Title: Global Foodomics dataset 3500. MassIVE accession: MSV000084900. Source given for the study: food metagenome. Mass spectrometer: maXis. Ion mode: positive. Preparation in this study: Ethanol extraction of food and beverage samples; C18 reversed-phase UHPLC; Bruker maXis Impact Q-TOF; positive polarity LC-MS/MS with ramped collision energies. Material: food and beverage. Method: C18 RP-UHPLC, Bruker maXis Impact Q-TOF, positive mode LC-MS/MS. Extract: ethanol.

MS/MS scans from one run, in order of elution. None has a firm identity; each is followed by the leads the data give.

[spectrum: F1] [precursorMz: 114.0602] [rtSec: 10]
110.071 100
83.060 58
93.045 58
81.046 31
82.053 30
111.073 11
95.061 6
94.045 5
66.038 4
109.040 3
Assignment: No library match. No formula scored well.

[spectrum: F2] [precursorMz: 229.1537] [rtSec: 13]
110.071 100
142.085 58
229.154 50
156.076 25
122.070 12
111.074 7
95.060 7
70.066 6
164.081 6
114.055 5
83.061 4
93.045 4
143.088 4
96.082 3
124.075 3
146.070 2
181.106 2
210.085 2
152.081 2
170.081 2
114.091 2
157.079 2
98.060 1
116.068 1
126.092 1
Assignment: Tentative composition C11H21N2O3+. This scan alone may not settle the call. Much of the strong signal is not assigned to this ion.

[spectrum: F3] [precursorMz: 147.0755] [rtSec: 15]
84.045 100 C4H6NO+
102.055 11 C4H8NO2+
130.049 10 C5H8NO3+
87.043 10 C4H7O2+
145.106 10
84.082 9
104.061 6
Assignment: Likely Glutamine, NC(=O)CCC(N)C(=O)O (C5H10N2O3, [M+H]+). Class: Carboxylic acids and derivatives.
Possible structures for C5H10N2O3 [M+H]+ (probability): Glutamine, NC(=O)CCC(N)C(=O)O (0.88); none of these (0.12)

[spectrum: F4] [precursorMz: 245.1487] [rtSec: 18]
245.149 100 precursor
114.055 16 C5H8NO2+
140.070 12 C7H10NO2+
100.075 9 C5H10NO+
70.066 8
158.081 5 C7H12NO3+
85.028 4 C4H5O2+
116.070 4 C5H10NO2+
113.034 3 C4H5N2O2+
86.097 2 C5H12N+
112.075 2 C6H10NO+
84.045 2 C4H6NO+
174.990 1
58.069 1
243.160 1
98.060 1 C5H8NO+
193.003 1
215.136 1
142.085 1 C7H12NO2+
156.979 1
186.075 1 C8H12NO4+
228.135 1
144.102 1 C7H14NO2+
141.073 1
183.110 1
60.085 1
130.048 1
138.090 1
Assignment: C11H21N2O4+; most likely C11H21N2O4 as [M]+. No structure assigned. Class: Carboxylic acids and derivatives.
Possible structures for C11H21N2O4 [M]+ (probability): C[N+](C)(C)C(CO)C(=O)N1CCCC1C(=O)O (in silico) (0.18); none of these (0.82)

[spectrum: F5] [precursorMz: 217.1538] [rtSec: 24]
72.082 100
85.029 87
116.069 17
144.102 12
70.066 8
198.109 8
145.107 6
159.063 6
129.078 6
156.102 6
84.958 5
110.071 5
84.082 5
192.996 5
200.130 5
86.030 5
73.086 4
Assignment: Tentative composition C10H21N2O3+. This scan alone may not settle the call.

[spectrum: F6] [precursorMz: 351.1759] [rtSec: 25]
120.080 100 C8H10N+
267.134 83 C13H19N2O4+
230.138 82 C11H20NO4+
315.154 33 C14H23N2O6+
164.106 28 C10H14NO+
212.129 28 C11H18NO3+
187.073 21
202.071 18 C8H12NO5+
165.102 17 C9H13N2O+
186.087 16
189.121 15
297.146 15
168.103 14
128.104 11
268.134 10
242.078 10
154.047 9
86.096 8 C5H12N+
231.139 8
166.122 7 C10H16NO+
140.104 7
121.085 7
103.055 6 C8H7+
194.116 6 C11H16NO2+
156.064 6 C7H10NO3+
112.038 6
213.134 5
158.081 5 C7H12NO3+
Assignment: C14H27N2O8+; most likely C14H26N2O8 as [M+H]+. No structure assigned. This scan alone may not settle the call.

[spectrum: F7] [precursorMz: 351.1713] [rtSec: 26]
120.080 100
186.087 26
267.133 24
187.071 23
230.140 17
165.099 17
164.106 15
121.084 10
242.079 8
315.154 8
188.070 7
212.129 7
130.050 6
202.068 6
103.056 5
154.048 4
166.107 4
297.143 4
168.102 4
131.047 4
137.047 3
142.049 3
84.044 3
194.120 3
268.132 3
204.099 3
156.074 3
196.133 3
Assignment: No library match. No formula scored well. By mass alone: 130.050 C5H8NO3+, 120.080 C8H10N+. Commonly read as 120.080 (phenylalanine immonium), though other structures fit.

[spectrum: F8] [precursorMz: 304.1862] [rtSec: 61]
145.096 100 C6H13N2O2+
132.101 36 C6H14NO2+
203.137 17 C9H19N2O3+
101.070 15 C4H9N2O+
74.061 12
173.091 11 C7H13N2O3+
100.074 11
86.098 7
133.106 6
146.100 6
157.130 5
127.084 5
82.065 3
174.094 3
Assignment: C13H26N3O5+; most likely C13H25N3O5 as [M+H]+. No structure assigned.
Possible structures for C13H25N3O5 [M+H]+ (probability): Thr-Ala-Leu, CC(C)CC(NC(=O)C(C)NC(=O)C(N)C(C)O)C(=O)O (0.10); Thr-Ala-Ile, CCC(C)C(NC(=O)C(C)NC(=O)C(N)C(C)O)C(=O)O (0.10); none of these (0.80)

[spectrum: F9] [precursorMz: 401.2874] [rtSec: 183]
288.202 100 C12H26N5O3+
401.286 67 precursor
271.176 32 C12H23N4O3+
253.166 27 C12H21N4O2+
175.118 25 C6H15N4O2+
289.204 17
86.097 13 C5H12N+
229.155 11 C11H21N2O3+
185.102 10 C7H13N4O2+
270.191 5 C12H24N5O2+
115.087 5 C5H11N2O+
156.112 5 C7H14N3O+
112.086 5 C5H10N3+
254.167 5
272.178 4
228.169 4
384.264 3
211.146 3
183.149 2
176.121 2
225.167 2
236.141 2
157.111 2
131.116 2
158.089 2
212.123 2
342.242 2
116.069 2
Assignment: [M+H]+ of C18H36N6O4; probably leucylisoleucylarginine, CCC(C)C(NC(=O)C(N)CC(C)C)C(=O)NC(CCCN=C(N)N)C(=O)O or a near isomer. Class: Polypeptides.

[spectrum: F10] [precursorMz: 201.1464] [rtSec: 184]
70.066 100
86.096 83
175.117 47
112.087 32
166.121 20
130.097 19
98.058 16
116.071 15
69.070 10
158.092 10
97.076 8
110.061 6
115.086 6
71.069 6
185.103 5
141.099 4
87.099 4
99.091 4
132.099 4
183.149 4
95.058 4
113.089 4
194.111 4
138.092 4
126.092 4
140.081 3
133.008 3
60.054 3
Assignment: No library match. No formula scored well. By mass alone: 130.097 C5H12N3O+.

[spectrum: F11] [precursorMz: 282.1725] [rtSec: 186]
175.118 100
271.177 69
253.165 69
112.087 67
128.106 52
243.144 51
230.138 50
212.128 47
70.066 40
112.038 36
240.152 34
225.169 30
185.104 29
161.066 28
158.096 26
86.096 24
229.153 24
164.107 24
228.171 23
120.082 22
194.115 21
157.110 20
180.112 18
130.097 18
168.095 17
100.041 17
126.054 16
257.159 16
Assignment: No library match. No formula scored well. By mass alone: 86.096 C5H12N+, 70.066 C4H8N+. Commonly read as 86.096 (leucine or isoleucine immonium), 70.066 (proline immonium), though other structures fit.

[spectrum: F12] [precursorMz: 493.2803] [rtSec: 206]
493.280 100 precursor
265.084 50 C17H13O3+
155.118 19 C8H15N2O+
229.200 18
251.069 14 C16H11O3+
464.254 13 C27H34N3O4+
214.193 10
266.088 9
129.139 6 C7H17N2+
476.257 6
450.236 5 C26H32N3O4+
348.152 4
252.076 4 C14H10N3O2+
419.190 4
451.239 4
465.265 4
Assignment: [M+H]+ of C28H36N4O4; a weak lead is O=C1C2c3cc(ccc3OC2c2ccc(O)cc2)C2CC(O)=NCCCN1CCCCNCCCN2 or something close to it.
Possible structures for C28H36N4O4 [M+H]+ (probability): O=C1C2c3cc(ccc3OC2c2ccc(O)cc2)C2CC(O)=NCCCN1CCCCNCCCN2 (0.35); O=C1CC2NCCCNCCCCN(CCCN1)C(=O)C=Cc1ccc(O)c(c1)Oc1ccc2cc1 (0.12); O=C1CC2NCCCNCCCCN(CCCN1)C(=O)C1c3c(cccc32)OC1c1ccc(O)cc1 (0.11); O=C1CC2NCCCCNCCCN(CCCN1)C(=O)C1c3cc2ccc3OC1c1ccc(O)cc1 (0.06); none of these (0.36)

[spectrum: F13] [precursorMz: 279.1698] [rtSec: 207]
120.080 100 C8H10N+
86.097 27 C5H12N+
103.055 11
110.071 8
121.082 7
120.045 5 C7H6NO+
Assignment: [M+H]+ of C15H22N2O3; a weak lead is H-Phe-Leu-OH, CC(C)CC(NC(=O)C(N)Cc1ccccc1)C(=O)O or something close to it. Class: Carboxylic acids and derivatives.

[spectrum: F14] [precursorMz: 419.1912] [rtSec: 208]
187.108 100 C8H15N2O3+
188.069 95 C11H10NO2+
159.091 53 C10H11N2+
142.087 29
129.101 22
146.058 17 C7H6N4+•
127.086 15 C6H11N2O+
170.059 14 C11H8NO+
186.123 13 C8H16N3O2+
188.110 12
189.072 12
205.093 9 C6H13N4O4+
160.095 9
72.083 8
167.025 7
132.078 7
141.101 6 C7H13N2O+
144.079 6
169.093 6
375.220 6
101.108 5
247.129 5 C10H19N2O5+
224.103 5 C10H14N3O3+
Assignment: [M+H]+ of C20H26N4O6; probably CC(C)C(NC(=O)C(N)CC(=O)O)C(=O)NC(Cc1c[nH]c2ccccc12)C(=O)O or a near isomer. Class: Polypeptides.
Possible structures for C20H26N4O6 [M+H]+ (probability): CC(C)C(NC(=O)C(N)CC(=O)O)C(=O)NC(Cc1c[nH]c2ccccc12)C(=O)O (0.76); none of these (0.24)

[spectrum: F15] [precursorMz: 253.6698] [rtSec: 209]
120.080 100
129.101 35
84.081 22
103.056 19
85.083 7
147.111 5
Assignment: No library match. No formula scored well.

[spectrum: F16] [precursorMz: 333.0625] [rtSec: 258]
333.064 100 precursor
149.058 36 C7H7N3O+•
150.064 8
105.035 8
177.058 5
Assignment: Likely Sulfadimethoxine, COc1cc(NS(=O)(=O)c2ccc(N)cc2)nc(OC)n1 (C12H14N4O4S, [M+Na]+). Class: Benzene and substituted derivatives. This ion alone may not settle the call.

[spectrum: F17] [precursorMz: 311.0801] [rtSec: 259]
156.076 100 C6H10N3O2+ from *Nc1cc(OC)nc(OC)n1
156.010 39 C6H6NO2S+ from *S(=O)(=O)c1ccc(N)cc1
108.044 36 C6H6NO+
92.049 19 C6H6N+ from *c1ccc(N)cc1
311.080 17 precursor
154.060 12 C6H8N3O2+ from *Nc1cc(OC)nc(OC)n1
245.102 11 C12H13N4O2+
218.022 8 C6H8N3O4S+ from *S(=O)(=O)Nc1cc(OC)nc(OC)n1
155.068 8
173.057 8
157.079 7
230.079 4
141.052 4
127.050 4
125.057 3
110.060 3
157.013 2
109.047 2
93.054 2
158.007 2
120.055 2
246.104 2
126.065 1
124.050 1
236.033 1
Assignment: Likely Sulfadimethoxine, COc1cc(NS(=O)(=O)c2ccc(N)cc2)nc(OC)n1 (C12H14N4O4S, [M+H]+). Class: Benzene and substituted derivatives.
Possible structures for C12H14N4O4S [M+H]+ (probability): Sulfadimethoxine, COc1cc(NS(=O)(=O)c2ccc(N)cc2)nc(OC)n1 (0.79); sulphamoprine, COc1cc(OC)nc(NS(=O)(=O)c2ccc(N)cc2)n1 (0.09); Sulfadoxine, COc1ncnc(NS(=O)(=O)c2ccc(N)cc2)c1OC (0.05); none of these (0.07)

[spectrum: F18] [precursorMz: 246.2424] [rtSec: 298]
246.242 100 precursor
228.232 26 C14H30NO+
102.093 11
131.001 8
106.086 7 C4H12NO2+
149.011 7
88.075 6 C4H10NO+
70.066 5
Assignment: Ion formula C14H32NO2+; adduct and structure open. This scan alone may not settle the call.
Possible structures for C14H28O2 [M+NH4]+ (probability): Myristic acid, CCCCCCCCCCCCCC(=O)O (0.29); none of these (0.71)

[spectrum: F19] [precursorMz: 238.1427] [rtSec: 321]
178.122 100 C11H16NO+
136.111 23 C9H14N+
148.075 20 C9H10NO+
238.143 12 precursor
109.064 9 C7H9O+
179.125 9
137.096 5 C9H13O+
119.085 5 C9H11+
150.127 5 C10H16N+
108.080 4
149.083 4
121.085 3
109.102 2
162.092 2
135.103 2
91.055 1
166.086 1
180.125 1
150.088 1
94.068 1
Assignment: C13H20NO3+; most likely C13H19NO3 as [M+H]+. No structure assigned.
